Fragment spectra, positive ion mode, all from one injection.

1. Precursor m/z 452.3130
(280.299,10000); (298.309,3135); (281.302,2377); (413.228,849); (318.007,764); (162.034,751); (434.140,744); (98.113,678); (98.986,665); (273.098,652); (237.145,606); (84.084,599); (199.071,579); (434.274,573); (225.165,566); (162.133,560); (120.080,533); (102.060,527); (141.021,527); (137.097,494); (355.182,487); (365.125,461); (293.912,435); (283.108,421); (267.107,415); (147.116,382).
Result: Tentatively the lipid LPE O-17:1 (C22H46NO6P, [M+H]+). Elutes at 426 s.
Annotated peaks: 120.080 = C8H10N+; 199.071 = C6H16O5P+; 280.299 = C19H38N+; 298.309 = C19H40NO+

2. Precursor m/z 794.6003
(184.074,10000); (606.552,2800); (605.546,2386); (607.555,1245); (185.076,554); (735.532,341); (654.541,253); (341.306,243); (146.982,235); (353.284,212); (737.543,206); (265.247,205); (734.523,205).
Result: Tentatively the lipid PC O-38:5 (C46H84NO7P, [M+H]+). This scan alone may not settle the call. Elutes at 454 s.
Annotated peaks: 605.546 = C39H73O4+; 606.552 = C35H77NO4P+

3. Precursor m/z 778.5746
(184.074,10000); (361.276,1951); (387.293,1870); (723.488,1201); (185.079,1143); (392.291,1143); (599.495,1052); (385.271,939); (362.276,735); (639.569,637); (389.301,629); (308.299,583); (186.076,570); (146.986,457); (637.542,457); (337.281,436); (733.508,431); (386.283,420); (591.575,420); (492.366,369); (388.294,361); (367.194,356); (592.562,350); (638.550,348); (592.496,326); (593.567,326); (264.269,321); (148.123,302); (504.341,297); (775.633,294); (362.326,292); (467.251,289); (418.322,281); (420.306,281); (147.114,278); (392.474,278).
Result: Likely formula C45H80NO7P ([M+H]+, ion C45H81NO7P+). Likely class: Glycerophospholipids. Elutes at 434 s.
Annotated peaks: 387.293 = C28H37N+•; 639.569 = C43H75O3+

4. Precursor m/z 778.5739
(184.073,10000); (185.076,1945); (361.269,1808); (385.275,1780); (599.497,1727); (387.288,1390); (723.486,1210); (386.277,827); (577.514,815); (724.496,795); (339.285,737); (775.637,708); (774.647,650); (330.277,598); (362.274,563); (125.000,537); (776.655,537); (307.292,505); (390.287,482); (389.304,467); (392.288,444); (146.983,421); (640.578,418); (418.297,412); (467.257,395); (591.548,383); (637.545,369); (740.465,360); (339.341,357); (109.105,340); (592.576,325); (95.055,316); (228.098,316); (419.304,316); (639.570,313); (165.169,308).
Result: Ion formula probably C45H81NO7P+. Elutes at 443 s.
Annotated peaks: 125.000 = C2H6O4P+; 146.983 = C4H4O4P+; 330.277 = C22H36NO+; 387.288 = C25H39O3+; 389.304 = C25H41O3+; 577.514 = C37H69O4+

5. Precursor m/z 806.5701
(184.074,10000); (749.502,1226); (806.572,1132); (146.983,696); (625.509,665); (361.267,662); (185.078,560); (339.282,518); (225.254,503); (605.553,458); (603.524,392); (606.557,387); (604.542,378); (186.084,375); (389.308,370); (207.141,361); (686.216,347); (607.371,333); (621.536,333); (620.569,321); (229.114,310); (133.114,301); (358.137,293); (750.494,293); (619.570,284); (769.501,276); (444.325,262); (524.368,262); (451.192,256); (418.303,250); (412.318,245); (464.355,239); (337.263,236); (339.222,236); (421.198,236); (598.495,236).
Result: Likely formula C46H80NO8P ([M+H]+, ion C46H81NO8P+). Likely class: Glycerophospholipids. Elutes at 437 s.
Annotated peaks: 146.983 = C4H4O4P+; 749.502 = C42H72NO8P+•; 806.572 = C46H81NO8P+ (precursor)

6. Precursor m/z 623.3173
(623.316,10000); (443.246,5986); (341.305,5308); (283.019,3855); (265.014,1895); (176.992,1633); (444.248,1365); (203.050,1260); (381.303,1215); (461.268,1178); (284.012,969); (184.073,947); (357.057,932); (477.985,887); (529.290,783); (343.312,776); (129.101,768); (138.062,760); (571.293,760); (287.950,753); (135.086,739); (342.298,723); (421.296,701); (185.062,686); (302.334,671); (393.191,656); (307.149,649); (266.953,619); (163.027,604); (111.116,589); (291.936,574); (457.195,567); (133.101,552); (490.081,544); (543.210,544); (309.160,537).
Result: Losses from the precursor: C6H10O5 to 461.268. Small ions: 133.101 C10H13+, 111.116 C8H15+. Elutes at 429 s.

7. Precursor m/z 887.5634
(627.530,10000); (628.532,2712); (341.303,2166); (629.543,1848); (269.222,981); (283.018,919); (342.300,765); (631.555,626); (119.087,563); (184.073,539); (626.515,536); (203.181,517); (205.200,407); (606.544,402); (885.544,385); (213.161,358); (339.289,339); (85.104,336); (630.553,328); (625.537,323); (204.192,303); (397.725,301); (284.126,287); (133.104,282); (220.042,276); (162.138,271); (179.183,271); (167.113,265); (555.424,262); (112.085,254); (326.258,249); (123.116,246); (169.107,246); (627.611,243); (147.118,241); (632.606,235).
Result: Tentatively the lipid PI 38:4 (C47H83O13P, [M+H]+). Elutes at 438 s.
Annotated peaks: 341.303 = C21H41O3+; 627.530 = C41H71O4+

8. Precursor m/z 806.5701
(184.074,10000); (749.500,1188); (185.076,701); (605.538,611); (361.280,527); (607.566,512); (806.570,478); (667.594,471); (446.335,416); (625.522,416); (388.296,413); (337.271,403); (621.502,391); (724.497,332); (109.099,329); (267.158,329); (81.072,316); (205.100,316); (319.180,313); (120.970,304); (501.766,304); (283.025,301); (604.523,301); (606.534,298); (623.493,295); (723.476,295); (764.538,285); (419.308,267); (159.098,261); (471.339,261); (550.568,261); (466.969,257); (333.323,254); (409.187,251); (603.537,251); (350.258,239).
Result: Likely formula C46H80NO8P ([M+H]+, ion C46H81NO8P+). Likely class: Glycerophospholipids. Elutes at 428 s.
Annotated peaks: 337.271 = C21H37O3+; 388.296 = C21H43NO3P+; 607.566 = C39H75O4+; 749.500 = C42H72NO8P+•; 806.570 = C46H81NO8P+ (precursor)

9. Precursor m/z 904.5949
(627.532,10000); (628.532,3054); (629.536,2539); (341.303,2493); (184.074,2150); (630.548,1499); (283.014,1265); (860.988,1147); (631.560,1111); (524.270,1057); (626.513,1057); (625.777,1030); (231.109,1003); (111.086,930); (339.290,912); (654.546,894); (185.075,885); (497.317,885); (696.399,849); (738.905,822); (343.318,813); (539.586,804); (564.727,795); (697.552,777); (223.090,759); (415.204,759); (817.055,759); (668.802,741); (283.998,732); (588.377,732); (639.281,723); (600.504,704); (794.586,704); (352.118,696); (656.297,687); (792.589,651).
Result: Ion formula probably C47H87NO13P+. Likely class: Glycerophospholipids. This scan alone may not settle the call. Elutes at 432 s.
Annotated peaks: 283.014 = C15H8O4P+; 339.290 = C21H39O3+; 341.303 = C21H41O3+; 343.318 = C21H43O3+; 352.118 = C20H18NO5+; 627.532 = C41H71O4+; 697.552 = C41H78O6P+; 792.589 = C46H83NO7P+

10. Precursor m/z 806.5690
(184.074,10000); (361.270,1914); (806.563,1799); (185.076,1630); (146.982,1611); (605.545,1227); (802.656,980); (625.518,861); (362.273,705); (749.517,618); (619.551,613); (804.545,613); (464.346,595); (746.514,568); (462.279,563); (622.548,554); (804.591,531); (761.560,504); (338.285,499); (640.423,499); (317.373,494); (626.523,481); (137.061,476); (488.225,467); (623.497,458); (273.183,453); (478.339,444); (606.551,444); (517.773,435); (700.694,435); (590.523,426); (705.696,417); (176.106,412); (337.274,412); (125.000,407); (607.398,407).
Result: Probably PC 38:6, C46H80NO8P, as [M+H]+. Elutes at 435 s.
Annotated peaks: 125.000 = C2H6O4P+; 176.106 = C11H14NO+; 273.183 = C18H25O2+; 337.274 = C21H37O3+; 338.285 = C24H36N+; 361.270 = C23H37O3+; 464.346 = C24H51NO5P+; 590.523 = C34H73NO4P+; 626.523 = C37H73NO4P+; 746.514 = C43H73NO7P+ (C3H8O lost); 806.563 = C46H81NO8P+ (precursor)

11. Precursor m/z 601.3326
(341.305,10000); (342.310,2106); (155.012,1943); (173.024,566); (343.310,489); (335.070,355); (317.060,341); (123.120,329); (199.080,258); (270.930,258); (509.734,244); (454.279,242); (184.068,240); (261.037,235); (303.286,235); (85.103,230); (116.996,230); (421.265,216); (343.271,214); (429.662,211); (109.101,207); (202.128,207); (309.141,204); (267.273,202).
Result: Tentatively the lipid LPI 18:0 (C27H53O12P, [M+H]+). Elutes at 426 s.
Annotated peaks: 341.305 = C21H41O3+

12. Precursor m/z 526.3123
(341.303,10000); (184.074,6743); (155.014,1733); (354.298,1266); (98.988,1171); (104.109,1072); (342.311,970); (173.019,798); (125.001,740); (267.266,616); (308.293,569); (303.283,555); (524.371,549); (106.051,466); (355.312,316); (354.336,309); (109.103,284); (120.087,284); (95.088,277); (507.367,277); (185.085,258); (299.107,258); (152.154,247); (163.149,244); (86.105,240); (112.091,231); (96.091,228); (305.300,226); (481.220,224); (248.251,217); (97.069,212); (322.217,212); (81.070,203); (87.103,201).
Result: Tentatively the lipid LPS 18:0 (C24H48NO9P, [M+H]+). Elutes at 448 s.
Annotated peaks: 106.051 = C3H8NO3+; 267.266 = C18H35O+; 308.293 = C20H38NO+; 341.303 = C21H41O3+; 354.298 = C21H40NO3+

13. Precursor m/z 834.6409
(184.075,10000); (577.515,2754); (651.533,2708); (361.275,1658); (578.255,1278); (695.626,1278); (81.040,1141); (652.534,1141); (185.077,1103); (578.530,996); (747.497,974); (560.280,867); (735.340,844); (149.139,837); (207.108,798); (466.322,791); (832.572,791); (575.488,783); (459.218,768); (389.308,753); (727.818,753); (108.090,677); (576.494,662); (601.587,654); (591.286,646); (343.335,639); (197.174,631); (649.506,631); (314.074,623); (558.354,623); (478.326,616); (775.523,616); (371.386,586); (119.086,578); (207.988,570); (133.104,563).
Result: Ion formula probably C49H89NO7P+. Elutes at 448 s.
Annotated peaks: 119.086 = C9H11+; 343.335 = C25H43+; 371.386 = C24H51O2+; 478.326 = C24H49NO6P+; 558.354 = C29H53NO7P+; 577.515 = C37H69O4+; 578.530 = C40H68NO+; 601.587 = C41H77O2+

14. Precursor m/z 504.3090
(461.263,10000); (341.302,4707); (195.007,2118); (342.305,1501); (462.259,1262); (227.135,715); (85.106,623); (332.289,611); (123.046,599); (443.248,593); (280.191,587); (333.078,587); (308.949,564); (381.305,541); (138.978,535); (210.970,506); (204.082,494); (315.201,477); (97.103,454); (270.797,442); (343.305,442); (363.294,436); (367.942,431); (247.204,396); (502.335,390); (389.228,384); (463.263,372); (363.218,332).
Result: Tentatively the lipid LPE 20:3 (C25H46NO7P, [M+H]+). This scan alone may not settle the call. Elutes at 440 s.
Annotated peaks: 280.191 = C16H26NO3+; 341.302 = C21H41O3+; 461.263 = C23H42O7P+ (C2H5N lost); 462.259 = C22H41NO7P+ (C3H6 lost)

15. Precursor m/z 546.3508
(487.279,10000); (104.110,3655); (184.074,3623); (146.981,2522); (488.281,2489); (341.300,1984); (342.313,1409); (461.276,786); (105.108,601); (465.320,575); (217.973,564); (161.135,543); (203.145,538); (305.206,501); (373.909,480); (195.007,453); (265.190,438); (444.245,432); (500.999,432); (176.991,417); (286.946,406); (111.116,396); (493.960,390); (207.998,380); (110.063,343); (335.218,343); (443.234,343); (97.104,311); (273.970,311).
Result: Tentatively the lipid LPC 18:0 (C26H54NO7P, [M+Na]+). Elutes at 444 s.
Annotated peaks: 146.981 = C2H5NaO4P+; 176.991 = C3H7NaO5P+; 444.245 = C20H40NNaO6P+; 487.279 = C23H45NaO7P+ (C3H9N lost)

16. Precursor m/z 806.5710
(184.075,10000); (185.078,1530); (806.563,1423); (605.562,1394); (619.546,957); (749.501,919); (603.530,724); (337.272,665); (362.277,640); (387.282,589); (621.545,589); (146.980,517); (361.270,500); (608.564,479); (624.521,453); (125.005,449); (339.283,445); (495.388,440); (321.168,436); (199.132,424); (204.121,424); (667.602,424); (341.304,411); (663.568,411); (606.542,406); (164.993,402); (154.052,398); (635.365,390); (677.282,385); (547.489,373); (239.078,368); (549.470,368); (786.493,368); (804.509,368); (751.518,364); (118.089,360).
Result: Ion formula probably C46H81NO8P+. Likely class: Glycerophospholipids. Elutes at 429 s.
Annotated peaks: 199.132 = C11H19O3+; 204.121 = C9H18NO4+; 321.168 = C18H25O5+; 337.272 = C21H37O3+; 341.304 = C21H41O3+; 603.530 = C39H71O4+; 606.542 = C38H72NO4+; 621.545 = C39H73O5+; 663.568 = C45H75O3+; 667.602 = C45H79O3+; 806.563 = C46H81NO8P+ (precursor)

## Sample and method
Source: Homo sapiens
Acquired on: maXis
Sample: method: Bruker maXis Impact II, C18 reversed-phase LC-MS/MS; extract: ethyl acetate and methanol; clinical group: cystic fibrosis; material: sputum
Dataset: Longitudinal CF Sputum Samples
Tags: Cystic Fibrosis
